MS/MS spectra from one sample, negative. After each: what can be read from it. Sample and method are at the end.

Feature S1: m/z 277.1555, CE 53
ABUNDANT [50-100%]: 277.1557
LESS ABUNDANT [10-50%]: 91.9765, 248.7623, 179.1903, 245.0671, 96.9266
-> Tentative composition C15H21N2O3-. Some main peaks are unassigned, so the spectrum may be mixed. Observed at 7.2 min.

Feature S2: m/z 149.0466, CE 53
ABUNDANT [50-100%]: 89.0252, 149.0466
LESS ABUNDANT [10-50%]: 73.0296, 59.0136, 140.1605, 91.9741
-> Tentative composition C6H5N4O-. Observed at 9.8 min.

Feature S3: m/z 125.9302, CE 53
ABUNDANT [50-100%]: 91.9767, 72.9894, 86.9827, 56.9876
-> Reads as inorganic or metal-containing ion. Observed at 0.3 min.

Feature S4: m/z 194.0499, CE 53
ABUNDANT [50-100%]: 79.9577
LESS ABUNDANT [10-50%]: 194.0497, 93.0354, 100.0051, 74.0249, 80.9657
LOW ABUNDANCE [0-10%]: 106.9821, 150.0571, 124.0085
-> No annotation. The spectrum may be mixed. Observed at 3.7 min.

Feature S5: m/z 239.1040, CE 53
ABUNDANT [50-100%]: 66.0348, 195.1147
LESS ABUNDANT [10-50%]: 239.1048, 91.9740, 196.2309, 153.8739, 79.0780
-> Mass differences fit CO2 to 195.1147. Formula candidates: C11H15N2O4- (50% of fragment height). Observed at 8.9 min.

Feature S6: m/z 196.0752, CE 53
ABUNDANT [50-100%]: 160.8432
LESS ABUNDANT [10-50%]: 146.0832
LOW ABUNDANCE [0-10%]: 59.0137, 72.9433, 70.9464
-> No annotation. The spectrum may be mixed. Observed at 9.5 min.

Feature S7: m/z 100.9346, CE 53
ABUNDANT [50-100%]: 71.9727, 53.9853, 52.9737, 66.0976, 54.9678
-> Reads as inorganic or metal-containing ion. Observed at 0.4 min.

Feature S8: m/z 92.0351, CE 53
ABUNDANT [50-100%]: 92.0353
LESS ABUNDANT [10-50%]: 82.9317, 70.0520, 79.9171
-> Tentative composition C2H6NO3-. Observed at 2.1 min.

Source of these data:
Organism or sample type: Rattus norvegicus
Acquired on: Thermo Q Exactive Orbitrap
Study design: Untargeted serum metabolomics of rats tested the effect of chronic social isolation, a depression model, and of chronic fluoxetine treatment. Group-housed control and isolated rats received fluoxetine or saline vehicle for 3 weeks.
This injection: dose: 15 mg/kg/day; time: 3 weeks treatment; material: serum; health: control (group housed); treatment: fluoxetine
Study: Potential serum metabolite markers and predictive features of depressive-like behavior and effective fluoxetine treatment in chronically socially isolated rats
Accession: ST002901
